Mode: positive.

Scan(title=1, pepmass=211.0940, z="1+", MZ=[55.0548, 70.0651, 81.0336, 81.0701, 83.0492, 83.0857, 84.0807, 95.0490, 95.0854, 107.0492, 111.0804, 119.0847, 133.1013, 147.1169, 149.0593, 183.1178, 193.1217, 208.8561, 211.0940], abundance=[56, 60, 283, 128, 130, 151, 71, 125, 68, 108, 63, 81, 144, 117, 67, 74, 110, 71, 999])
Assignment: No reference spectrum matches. No formula scored well. Low-mass fragments fit 111.0804 C7H11O+, 95.0854 C7H11+, 83.0857 C6H11+, 83.0492 C5H7O+, 81.0701 C6H9+, 70.0651 C4H8N+, 55.0548 C4H7+. Observed at 195 s.

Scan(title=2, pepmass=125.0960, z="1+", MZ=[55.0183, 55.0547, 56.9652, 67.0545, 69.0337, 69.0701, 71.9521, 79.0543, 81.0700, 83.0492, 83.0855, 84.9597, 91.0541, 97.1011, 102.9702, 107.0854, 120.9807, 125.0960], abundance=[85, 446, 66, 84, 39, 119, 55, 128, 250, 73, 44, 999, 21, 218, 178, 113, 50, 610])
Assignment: Ion C8H13O+, likely [M+H]+ of C8H12O; structure open. Observed at 195 s.
Annotated peaks: 55.0183: C3H3O+; 55.0547: C4H7+; 67.0545: C5H7+; 69.0701: C5H9+; 79.0543: C6H7+; 81.0700: C6H9+; 83.0492: C5H7O+; 83.0855: C6H11+; 97.1011: C7H13+; 107.0854: C8H11+; 125.0960: C8H13O+ (precursor)
Candidates for C8H12O [M+H]+, with the chance of each: 3,5-Dimethyl-2-cyclohexen-1-one, CC1=CC(=O)CC(C)C1 (0.04); 3,4-dimethylcyclohex-2-en-1-one, CC1=CC(=O)CCC1C (0.04); 2,5-dimethylcyclohex-2-en-1-one, CC1=CCC(C)CC1=O (0.04); none of these (0.88)

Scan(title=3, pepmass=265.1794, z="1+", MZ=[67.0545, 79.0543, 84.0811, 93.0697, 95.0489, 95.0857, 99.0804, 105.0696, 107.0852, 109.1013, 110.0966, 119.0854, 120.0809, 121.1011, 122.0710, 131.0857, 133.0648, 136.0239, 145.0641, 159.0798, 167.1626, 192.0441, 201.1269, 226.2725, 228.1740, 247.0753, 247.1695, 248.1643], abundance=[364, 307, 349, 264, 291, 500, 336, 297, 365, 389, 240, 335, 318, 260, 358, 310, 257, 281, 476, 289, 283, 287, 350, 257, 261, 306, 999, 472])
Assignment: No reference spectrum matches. No formula scored well. Neutral losses: H2O to 247.1695. Low-mass fragments fit 131.0857 C10H11+, 121.1011 C9H13+, 119.0854 C9H11+, 109.1013 C8H13+, 107.0852 C8H11+, 105.0696 C8H9+, 99.0804 C6H11O+, 95.0857 C7H11+, 95.0489 C6H7O+, 93.0697 C7H9+, 84.0811 C5H10N+, 79.0543 C6H7+, 67.0545 C5H7+. Observed at 196 s.

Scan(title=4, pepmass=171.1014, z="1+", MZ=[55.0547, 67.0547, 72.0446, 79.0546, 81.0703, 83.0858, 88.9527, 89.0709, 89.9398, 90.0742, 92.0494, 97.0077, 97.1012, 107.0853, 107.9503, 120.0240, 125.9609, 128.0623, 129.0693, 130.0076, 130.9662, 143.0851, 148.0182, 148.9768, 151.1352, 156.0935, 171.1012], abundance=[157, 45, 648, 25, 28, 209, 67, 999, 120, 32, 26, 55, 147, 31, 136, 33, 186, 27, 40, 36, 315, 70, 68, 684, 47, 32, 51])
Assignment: Ion formula C9H15O3+; adduct and structure open. Some main peaks are unassigned, so the spectrum may be mixed. Observed at 196 s.

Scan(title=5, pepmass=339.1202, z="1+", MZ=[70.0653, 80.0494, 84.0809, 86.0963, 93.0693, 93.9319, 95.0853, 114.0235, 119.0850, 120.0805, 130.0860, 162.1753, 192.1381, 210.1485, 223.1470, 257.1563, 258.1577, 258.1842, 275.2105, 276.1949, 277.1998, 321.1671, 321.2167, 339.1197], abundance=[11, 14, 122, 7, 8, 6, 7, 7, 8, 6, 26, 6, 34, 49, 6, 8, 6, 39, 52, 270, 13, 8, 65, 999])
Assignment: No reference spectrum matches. No formula scored well. Low-mass fragments fit 130.0860 C6H12NO2+, 84.0809 C5H10N+, 80.0494 C5H6N+. Observed at 196 s.

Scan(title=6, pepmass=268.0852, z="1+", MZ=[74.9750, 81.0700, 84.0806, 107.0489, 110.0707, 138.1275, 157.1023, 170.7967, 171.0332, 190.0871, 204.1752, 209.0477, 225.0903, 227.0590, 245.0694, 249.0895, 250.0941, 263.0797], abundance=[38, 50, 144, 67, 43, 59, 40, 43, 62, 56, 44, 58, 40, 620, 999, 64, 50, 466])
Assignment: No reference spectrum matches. No formula scored well. Low-mass fragments fit 107.0489 C7H7O+, 84.0806 C5H10N+. Observed at 196 s.

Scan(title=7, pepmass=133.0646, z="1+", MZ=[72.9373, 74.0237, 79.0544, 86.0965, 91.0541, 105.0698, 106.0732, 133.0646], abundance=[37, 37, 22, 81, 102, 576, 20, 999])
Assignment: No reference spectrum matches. No formula scored well. Neutral losses: CO to 105.0698, C2H2O to 91.0541. Low-mass fragments fit 105.0698 C8H9+, 91.0541 C7H7+, 86.0965 C5H12N+. Observed at 197 s.

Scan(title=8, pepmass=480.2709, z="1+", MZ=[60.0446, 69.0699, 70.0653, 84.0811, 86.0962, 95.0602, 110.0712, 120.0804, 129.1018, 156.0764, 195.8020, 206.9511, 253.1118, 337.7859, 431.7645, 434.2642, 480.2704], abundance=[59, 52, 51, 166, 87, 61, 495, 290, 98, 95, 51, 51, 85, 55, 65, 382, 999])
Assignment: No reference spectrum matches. Formula candidates: C24H38N3O7+ 0.26. Low-mass fragments fit 156.0764 C6H10N3O2+, 120.0804 C8H10N+, 110.0712 C5H8N3+, 95.0602 C5H7N2+, 86.0962 C5H12N+, 84.0811 C5H10N+, 70.0653 C4H8N+, 69.0699 C5H9+, 60.0446 C2H6NO+. Observed at 198 s.

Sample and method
Organism: Mus musculus
Instrument: Q Exactive
Preparation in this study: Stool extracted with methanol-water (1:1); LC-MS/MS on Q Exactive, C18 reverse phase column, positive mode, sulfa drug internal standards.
Sample: strain: C57BL/6N; treatment: BBS (control); sleep: sleep deprivation; latitude and longitude as deposited: 42.06 N, 87.67 W; extract: methanol-water (1:1); method: C18 reverse phase, positive mode, Q Exactive; material: stool; time: post stress
Title: ONR Primary - Stool
